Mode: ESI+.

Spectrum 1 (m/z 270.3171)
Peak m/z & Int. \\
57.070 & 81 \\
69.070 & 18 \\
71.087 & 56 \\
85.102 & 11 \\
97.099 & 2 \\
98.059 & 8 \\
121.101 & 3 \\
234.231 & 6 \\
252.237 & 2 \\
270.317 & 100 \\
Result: Ion formula probably C18H40N+. May be an in-source fragment. Estimated probability 0.54. Retention 994 s.
Peak assignments: 57.070 = C4H9+; 69.070 = C5H9+; 270.317 = precursor

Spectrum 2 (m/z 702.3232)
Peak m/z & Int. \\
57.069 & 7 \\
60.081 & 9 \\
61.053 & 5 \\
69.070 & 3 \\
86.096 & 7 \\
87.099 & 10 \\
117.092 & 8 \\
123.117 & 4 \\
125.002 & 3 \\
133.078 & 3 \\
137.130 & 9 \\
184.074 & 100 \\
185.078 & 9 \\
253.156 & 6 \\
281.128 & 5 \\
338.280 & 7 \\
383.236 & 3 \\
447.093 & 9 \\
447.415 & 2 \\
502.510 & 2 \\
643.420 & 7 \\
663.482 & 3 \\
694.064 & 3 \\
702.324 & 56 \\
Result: No confident match or formula. Retention 1006 s.

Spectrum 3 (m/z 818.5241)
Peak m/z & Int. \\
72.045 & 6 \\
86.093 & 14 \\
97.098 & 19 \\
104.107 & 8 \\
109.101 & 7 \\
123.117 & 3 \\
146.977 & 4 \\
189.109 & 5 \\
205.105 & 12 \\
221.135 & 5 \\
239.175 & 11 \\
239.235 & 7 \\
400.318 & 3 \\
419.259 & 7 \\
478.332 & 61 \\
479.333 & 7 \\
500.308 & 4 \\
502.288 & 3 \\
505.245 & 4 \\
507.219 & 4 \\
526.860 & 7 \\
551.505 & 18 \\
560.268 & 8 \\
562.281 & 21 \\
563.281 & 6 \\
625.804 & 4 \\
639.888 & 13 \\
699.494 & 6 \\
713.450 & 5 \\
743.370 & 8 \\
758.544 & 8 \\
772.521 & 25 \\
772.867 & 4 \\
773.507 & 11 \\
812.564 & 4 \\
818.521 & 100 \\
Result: Unknown. Retention 949 s.

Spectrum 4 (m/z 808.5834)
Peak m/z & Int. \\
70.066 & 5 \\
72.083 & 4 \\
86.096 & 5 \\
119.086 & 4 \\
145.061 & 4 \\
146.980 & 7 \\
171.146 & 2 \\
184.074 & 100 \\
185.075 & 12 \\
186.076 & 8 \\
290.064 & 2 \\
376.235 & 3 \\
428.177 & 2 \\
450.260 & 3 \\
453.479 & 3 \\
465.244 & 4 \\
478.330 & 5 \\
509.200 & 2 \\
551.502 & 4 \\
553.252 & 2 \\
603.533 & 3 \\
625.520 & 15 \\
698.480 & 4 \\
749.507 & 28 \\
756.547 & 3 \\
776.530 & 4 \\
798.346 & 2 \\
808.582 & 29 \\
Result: Ion formula probably C44H84NNaO8P+. This ion alone may not settle the call. Estimated probability 0.60. Retention 956 s.
Peak assignments: 70.066 = C4H8N+; 86.096 = C5H12N+; 478.330 = C24H49NO6P+; 625.520 = C41H69O4+; 808.582 = precursor

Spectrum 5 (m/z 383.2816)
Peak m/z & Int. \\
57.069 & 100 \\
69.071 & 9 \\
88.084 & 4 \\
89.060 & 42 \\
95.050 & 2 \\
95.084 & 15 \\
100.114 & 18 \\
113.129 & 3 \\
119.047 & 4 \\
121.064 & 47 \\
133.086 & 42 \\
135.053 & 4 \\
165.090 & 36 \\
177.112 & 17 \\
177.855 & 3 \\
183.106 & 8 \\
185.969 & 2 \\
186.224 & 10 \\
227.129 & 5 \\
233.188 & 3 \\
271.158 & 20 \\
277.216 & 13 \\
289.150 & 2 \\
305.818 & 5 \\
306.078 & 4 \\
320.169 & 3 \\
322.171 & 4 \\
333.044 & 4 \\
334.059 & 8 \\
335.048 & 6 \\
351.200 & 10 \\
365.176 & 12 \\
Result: Unknown. Retention 992 s.

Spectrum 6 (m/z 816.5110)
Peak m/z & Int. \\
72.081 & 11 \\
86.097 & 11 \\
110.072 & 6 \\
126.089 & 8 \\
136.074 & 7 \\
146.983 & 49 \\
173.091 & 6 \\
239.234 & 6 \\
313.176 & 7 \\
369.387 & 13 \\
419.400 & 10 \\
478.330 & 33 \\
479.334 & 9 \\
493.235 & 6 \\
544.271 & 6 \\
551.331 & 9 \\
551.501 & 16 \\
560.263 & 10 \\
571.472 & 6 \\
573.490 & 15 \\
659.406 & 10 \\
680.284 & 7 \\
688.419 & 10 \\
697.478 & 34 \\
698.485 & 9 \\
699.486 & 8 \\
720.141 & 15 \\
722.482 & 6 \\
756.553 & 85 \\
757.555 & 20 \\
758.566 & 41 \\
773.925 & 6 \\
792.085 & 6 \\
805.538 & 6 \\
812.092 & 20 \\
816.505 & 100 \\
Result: Unassigned. Retention 953 s.

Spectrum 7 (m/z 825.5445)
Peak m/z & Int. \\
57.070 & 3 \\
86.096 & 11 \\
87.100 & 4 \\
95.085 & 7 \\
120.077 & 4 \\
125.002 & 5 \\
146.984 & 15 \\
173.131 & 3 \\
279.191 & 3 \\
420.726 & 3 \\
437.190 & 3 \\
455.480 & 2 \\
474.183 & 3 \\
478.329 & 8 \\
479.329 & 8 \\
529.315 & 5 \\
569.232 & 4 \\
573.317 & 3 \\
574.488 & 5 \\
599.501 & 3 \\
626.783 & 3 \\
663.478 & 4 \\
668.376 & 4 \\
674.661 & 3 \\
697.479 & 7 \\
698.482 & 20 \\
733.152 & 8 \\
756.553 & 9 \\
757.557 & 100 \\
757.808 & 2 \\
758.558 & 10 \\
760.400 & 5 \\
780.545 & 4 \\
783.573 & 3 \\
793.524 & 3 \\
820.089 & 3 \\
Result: No annotation. Retention 952 s.

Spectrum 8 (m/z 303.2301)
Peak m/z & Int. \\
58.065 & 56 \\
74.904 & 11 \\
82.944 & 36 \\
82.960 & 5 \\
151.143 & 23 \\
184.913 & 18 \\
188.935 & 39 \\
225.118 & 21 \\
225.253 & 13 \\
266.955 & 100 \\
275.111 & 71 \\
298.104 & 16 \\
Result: The ion is C18H32NaO2+. This ion alone may not settle the call. Retention 973 s.

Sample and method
Organism: Mus musculus
Instrument: 6545 Q-TOF LC/MS
Material: bronchoalveolar lavage fluid
Treatment: LPS-induced ARDS, no EV
Latitude and longitude as deposited: 40.00 N, 83.02 W
Extract: chloroform-methanol-water (1:3:1)
Health: ARDS model
Project: Metadata upload MSV000089900 -GNPS - Untargeted metabolomics of mice BALF (treatment of ARDS with engineered EVs) (POSITIVE mode)
